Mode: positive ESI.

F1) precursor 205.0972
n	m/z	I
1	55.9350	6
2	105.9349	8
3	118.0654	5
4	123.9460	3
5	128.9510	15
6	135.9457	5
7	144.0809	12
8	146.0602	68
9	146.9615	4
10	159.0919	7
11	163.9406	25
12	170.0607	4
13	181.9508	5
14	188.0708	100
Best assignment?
Likely Tryptophan, NC(Cc1c[nH]c2ccccc12)C(=O)O (C11H12N2O2, [M+H]+). Likely class: Indoles and derivatives. Observed at 1.1 min.
Peak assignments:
  118.0654 = C8H8N+ (C3H5NO2 lost)
  144.0809 = C10H10N+ (CH3NO2 lost)
  146.0602 = C9H8NO+ (C2H5NO lost)
  159.0919 = C10H11N2+ tryptophan immonium
  188.0708 = C11H10NO2+ (NH3 lost)
Structure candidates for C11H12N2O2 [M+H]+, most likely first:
  Tryptophan, NC(Cc1c[nH]c2ccccc12)C(=O)O 0.83
  not listed 0.17

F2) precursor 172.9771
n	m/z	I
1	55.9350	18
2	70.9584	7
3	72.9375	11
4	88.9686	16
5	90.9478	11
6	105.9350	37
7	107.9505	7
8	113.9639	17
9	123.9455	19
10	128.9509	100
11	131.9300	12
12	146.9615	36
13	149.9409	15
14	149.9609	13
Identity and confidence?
Likely inorganic or metal-containing ion. Observed at 1.0 min.

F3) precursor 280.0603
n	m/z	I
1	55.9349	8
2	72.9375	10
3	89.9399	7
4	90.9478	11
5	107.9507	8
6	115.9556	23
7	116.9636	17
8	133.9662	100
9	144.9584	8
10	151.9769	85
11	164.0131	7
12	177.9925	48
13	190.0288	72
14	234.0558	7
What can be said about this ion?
Likely inorganic or metal-containing ion. Observed at 0.9 min.

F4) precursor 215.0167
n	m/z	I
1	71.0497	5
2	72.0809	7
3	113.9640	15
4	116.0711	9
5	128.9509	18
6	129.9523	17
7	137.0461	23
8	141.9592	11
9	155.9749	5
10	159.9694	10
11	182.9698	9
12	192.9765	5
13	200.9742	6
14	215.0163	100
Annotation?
Composition C6H8NaO7+; not identified further. This ion alone may not settle the call. Observed at 0.8 min.

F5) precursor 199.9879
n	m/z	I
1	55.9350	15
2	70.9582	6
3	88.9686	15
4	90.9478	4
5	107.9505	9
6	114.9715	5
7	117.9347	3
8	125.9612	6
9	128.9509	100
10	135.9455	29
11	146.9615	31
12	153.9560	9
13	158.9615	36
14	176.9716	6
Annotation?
Likely inorganic or metal-containing ion. Observed at 1.1 min.

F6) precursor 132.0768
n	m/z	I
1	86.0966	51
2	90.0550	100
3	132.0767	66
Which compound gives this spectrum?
Likely Creatine, CN(CC(=O)O)C(=N)N (C4H9N3O2, [M+H]+). Likely class: Carboxylic acids and derivatives. Observed at 0.6 min.
Peak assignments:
  90.0550 = C3H8NO2+ (CH2N2 lost)
  132.0767 = C4H10N3O2+ (precursor)
Structure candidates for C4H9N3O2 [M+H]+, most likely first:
  Creatine, CN(CC(=O)O)C(=N)N 0.88
  not listed 0.12

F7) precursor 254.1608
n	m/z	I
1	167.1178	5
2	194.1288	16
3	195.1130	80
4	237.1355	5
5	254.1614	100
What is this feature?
Tentatively Verpacamide A, NC(N)=NCCCC1NC(=O)C2CCCN2C1=O or a related isomer (C11H19N5O2, [M+H]+). Likely class: Carboxylic acids and derivatives. Observed at 0.9 min.
Peak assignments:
  167.1178 = C9H15N2O+ (C2H5N3O lost)
  194.1288 = C10H16N3O+ (CH4N2O lost)
  195.1130 = C10H15N2O2+ (CH5N3 lost)
  237.1355 = C11H17N4O2+ (NH3 lost)
  254.1614 = C11H20N5O2+ (precursor)
Structure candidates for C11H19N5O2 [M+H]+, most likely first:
  Verpacamide A, NC(N)=NCCCC1NC(=O)C2CCCN2C1=O 0.60
  not listed 0.40

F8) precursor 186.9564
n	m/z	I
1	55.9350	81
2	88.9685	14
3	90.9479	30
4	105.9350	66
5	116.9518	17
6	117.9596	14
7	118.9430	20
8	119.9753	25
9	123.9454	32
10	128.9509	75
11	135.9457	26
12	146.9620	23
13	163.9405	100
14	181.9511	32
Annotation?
Likely inorganic or metal-containing ion. Observed at 1.1 min.

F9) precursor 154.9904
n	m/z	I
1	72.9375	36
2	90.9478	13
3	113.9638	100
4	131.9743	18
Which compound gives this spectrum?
Likely inorganic or metal-containing ion. Observed at 1.0 min.

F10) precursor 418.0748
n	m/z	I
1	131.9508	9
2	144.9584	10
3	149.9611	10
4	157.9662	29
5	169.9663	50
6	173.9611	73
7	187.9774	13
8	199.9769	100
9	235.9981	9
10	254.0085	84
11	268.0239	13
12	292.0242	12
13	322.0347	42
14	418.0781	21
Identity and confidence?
Likely inorganic or metal-containing ion. Observed at 0.7 min.

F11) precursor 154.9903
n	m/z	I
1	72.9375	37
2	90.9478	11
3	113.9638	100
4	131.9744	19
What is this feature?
Likely inorganic or metal-containing ion. Observed at 1.1 min.

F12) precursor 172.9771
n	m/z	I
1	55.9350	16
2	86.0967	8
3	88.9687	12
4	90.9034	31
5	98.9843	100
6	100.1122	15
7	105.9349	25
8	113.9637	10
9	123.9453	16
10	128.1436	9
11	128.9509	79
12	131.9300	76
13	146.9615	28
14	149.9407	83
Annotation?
Likely inorganic or metal-containing ion. Observed at 0.8 min.

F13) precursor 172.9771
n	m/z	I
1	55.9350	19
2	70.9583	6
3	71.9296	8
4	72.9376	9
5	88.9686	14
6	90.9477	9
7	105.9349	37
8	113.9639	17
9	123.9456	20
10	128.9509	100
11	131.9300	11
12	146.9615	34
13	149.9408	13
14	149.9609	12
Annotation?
Likely inorganic or metal-containing ion. Observed at 0.9 min.

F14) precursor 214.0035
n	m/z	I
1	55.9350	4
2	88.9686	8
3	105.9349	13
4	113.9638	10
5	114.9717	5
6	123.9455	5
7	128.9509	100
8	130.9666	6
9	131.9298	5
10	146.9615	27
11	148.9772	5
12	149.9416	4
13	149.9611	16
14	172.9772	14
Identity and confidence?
Likely inorganic or metal-containing ion. Observed at 1.0 min.

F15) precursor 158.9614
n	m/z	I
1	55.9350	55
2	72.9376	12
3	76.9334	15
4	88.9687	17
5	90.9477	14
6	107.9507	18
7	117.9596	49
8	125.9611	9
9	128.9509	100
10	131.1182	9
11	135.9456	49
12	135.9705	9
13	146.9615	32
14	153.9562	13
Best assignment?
Likely inorganic or metal-containing ion. Observed at 1.1 min.

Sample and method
Mass spectrometer: Q Exactive
Sample metadata: material: Burger; extract: methanol-water 1:1; method: reverse phase C18, positive ESI, Q Exactive
Data set: Burger ingredients common human diet
MassIVE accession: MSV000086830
